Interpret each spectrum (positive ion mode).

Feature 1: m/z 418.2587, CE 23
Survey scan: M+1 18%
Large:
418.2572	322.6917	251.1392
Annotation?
Tentative composition C24H36NO5+. A better scan would help confirm this. Elutes at 1650 s.

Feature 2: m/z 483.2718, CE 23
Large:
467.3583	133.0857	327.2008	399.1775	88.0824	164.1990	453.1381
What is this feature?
Tentative composition C27H40NaO6+. Another ion of the same compound would help confirm this. Much of the strong signal is not assigned to this ion. Elutes at 1650 s.

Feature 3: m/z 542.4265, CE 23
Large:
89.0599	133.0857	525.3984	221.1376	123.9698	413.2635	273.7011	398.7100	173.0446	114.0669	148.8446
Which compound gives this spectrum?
Likely formula C27H56O9 ([M+NH4]+, ion C27H60NO9+). Likely class: Organooxygen compounds. A better scan would help confirm this. Elutes at 1650 s.
Annotated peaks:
  525.3984 C27H57O9+
  221.1376 C10H21O5+
  173.0446 C7H9O5+
  133.0857 C6H13O3+
  89.0599 C4H9O2+
Candidates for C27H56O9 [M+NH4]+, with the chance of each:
  CCCCCCCCCCCOCCOCCOCCOCCOCCOCCOCCOCCO, p=0.42
  something else, p=0.58

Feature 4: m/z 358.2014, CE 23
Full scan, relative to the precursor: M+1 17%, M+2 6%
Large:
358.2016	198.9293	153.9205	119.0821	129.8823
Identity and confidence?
Ion formula C21H28NO4+; adduct and structure open. A better scan would help confirm this. Elutes at 1650 s.

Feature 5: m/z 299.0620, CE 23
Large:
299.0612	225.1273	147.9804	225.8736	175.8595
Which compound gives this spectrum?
Reads as inorganic or metal-containing ion. Elutes at 1651 s.

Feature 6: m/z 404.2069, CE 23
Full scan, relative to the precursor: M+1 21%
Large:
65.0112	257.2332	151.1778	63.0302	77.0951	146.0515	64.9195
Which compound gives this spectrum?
Tentative composition C22H30NO6+. A better scan would help confirm this. Much of the strong signal is not assigned to this ion. Elutes at 1651 s.

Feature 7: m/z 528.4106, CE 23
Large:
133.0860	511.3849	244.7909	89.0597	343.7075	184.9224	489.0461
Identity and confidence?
Tentative composition C26H58NO9+. Elutes at 1651 s.
Annotated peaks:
  511.3849 C26H55O9+
  133.0860 C6H13O3+
  89.0597 C4H9O2+
Candidates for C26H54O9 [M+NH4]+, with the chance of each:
  CCCCCCCCCCOCCOCCOCCOCCOCCOCCOCCOCCO, p=0.42
  something else, p=0.58

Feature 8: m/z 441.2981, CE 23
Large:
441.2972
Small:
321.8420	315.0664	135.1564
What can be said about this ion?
Tentative composition C26H42NaO4+. Another ion of the same compound would help confirm this. The spectrum may be mixed. Elutes at 1652 s.

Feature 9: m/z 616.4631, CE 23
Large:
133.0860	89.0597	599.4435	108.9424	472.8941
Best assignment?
[M+NH4]+ of C30H62O11; a weak lead is CCCCCCCCCCOCCOCCOCCOCCOCCOCCOCCOCCOCCOCCO or something close to it. Elutes at 1652 s.

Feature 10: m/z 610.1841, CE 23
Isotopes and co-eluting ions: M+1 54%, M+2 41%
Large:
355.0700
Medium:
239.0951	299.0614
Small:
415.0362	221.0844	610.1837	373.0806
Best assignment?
Reads as siloxane background ion. Elutes at 1653 s.

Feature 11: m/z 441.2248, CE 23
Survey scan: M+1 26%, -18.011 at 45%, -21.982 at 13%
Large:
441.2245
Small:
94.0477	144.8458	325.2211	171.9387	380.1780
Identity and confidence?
Tentative composition C24H34NaO6+. Another ion of the same compound would help confirm this. Elutes at 1653 s.

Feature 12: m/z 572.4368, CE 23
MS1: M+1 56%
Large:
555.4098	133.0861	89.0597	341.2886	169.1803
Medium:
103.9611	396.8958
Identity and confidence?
Tentative composition C28H62NO10+. Elutes at 1654 s.
Annotated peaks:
  555.4098 C28H59O10+
  133.0861 C6H13O3+
  89.0597 C4H9O2+
Candidates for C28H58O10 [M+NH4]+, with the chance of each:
  CCCCCCCCCCOCCOCCOCCOCCOCCOCCOCCOCCOCCO, p=0.34
  something else, p=0.66

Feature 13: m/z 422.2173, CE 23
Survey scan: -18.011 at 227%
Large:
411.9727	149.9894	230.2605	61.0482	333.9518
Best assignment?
Tentative composition C22H32NO7+. A better scan would help confirm this. Much of the strong signal is not assigned to this ion. Elutes at 1654 s.

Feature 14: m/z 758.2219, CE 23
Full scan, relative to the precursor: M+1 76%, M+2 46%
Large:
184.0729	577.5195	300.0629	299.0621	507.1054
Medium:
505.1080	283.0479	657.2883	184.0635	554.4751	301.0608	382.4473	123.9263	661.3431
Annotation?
Reads as siloxane background ion. A better scan would help confirm this. Elutes at 1654 s.

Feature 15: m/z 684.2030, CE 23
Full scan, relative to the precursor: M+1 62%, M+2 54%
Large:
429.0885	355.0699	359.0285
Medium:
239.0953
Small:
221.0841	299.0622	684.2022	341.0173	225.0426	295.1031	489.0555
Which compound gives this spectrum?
Reads as siloxane background ion. Elutes at 1655 s.

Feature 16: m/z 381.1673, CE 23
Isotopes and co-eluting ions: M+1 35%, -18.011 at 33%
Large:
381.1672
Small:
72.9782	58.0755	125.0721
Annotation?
Tentative composition C21H26NaO5+. Another ion of the same compound would help confirm this. Elutes at 1655 s.

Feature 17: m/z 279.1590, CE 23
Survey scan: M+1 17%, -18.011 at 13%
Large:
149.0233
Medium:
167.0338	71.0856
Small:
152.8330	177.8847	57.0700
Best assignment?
[M+H]+ of C16H22O4; a weak lead is MEHP, CCCCC(CC)COC(=O)c1ccccc1C(=O)O or something close to it. Likely class: Benzene and substituted derivatives. Elutes at 1655 s.
Annotated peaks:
  167.0338 C8H7O4+
  149.0233 C8H5O3+
  71.0856 C5H11+
  57.0700 C4H9+
Candidates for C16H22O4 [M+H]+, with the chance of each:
  MEHP, CCCCC(CC)COC(=O)c1ccccc1C(=O)O, p=0.33
  Octyl hydrogen phthalate, CCCCCCCCOC(=O)c1ccccc1C(=O)O, p=0.04
  something else, p=0.63

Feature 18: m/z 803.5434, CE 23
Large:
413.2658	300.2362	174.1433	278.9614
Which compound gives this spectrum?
Tentative composition C48H76NaO8+. A better scan would help confirm this. Much of the strong signal is not assigned to this ion. Elutes at 1656 s.

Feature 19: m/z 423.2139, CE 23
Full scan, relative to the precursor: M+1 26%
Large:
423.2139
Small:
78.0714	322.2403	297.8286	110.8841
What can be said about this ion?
Tentative composition C24H32NaO5+. Another ion of the same compound would help confirm this. Elutes at 1656 s.

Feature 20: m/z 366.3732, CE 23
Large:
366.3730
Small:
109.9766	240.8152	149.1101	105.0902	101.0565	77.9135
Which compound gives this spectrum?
Tentative composition C24H48NO+. A better scan would help confirm this. Elutes at 1657 s.

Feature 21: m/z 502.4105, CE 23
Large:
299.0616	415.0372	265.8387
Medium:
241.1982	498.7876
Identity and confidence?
Reads as siloxane background ion. A better scan would help confirm this. The spectrum may be mixed. Elutes at 1657 s.

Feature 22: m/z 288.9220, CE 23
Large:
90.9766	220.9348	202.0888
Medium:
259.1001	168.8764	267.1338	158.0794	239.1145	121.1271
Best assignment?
Reads as inorganic or metal-containing ion. A better scan would help confirm this. Elutes at 1658 s.

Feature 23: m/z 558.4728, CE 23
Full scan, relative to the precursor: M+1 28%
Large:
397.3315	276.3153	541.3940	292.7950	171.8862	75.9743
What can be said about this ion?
Tentative composition C32H64NO6+. Elutes at 1658 s.

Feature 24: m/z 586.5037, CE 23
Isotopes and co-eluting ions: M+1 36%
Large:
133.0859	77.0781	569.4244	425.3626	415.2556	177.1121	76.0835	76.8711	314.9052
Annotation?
Tentative composition C34H68NO6+. Elutes at 1659 s.

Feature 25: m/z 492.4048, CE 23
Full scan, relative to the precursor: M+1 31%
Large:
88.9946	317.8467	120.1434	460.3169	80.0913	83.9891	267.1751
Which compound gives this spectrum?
Tentative composition C30H54NO4+. A better scan would help confirm this. Much of the strong signal is not assigned to this ion. Elutes at 1660 s.

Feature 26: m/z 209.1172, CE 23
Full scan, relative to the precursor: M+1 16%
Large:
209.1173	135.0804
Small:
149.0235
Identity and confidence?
Likely formula C12H16O3 ([M+H]+, ion C12H17O3+). Elutes at 1661 s.
Annotated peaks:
  209.1173 C12H17O3+ precursor
  135.0804 C9H11O+

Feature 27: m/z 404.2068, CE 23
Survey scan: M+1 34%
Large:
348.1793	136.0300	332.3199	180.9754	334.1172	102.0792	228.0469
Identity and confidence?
Tentative composition C22H30NO6+. Much of the strong signal is not assigned to this ion. Elutes at 1662 s.

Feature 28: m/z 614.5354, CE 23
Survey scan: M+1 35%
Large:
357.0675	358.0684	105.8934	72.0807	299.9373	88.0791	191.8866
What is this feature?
Tentative composition C36H72NO6+. A better scan would help confirm this. Much of the strong signal is not assigned to this ion. Elutes at 1662 s.

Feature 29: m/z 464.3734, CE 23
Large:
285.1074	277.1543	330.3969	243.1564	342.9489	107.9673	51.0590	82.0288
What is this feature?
Tentative composition C28H50NO4+. A better scan would help confirm this. Much of the strong signal is not assigned to this ion. The spectrum may be mixed. Elutes at 1662 s.

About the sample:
Species: Homo sapiens
Acquired on: Thermo Orbitrap Exploris 240
Preparation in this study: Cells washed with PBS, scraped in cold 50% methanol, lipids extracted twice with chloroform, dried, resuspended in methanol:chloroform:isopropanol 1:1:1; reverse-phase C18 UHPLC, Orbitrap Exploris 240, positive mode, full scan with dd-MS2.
Material: cultured fibroblast cells
Treatment: mock infection
Time: 48 hours post infection
Strain: HFF-hTERT fibroblasts
Sample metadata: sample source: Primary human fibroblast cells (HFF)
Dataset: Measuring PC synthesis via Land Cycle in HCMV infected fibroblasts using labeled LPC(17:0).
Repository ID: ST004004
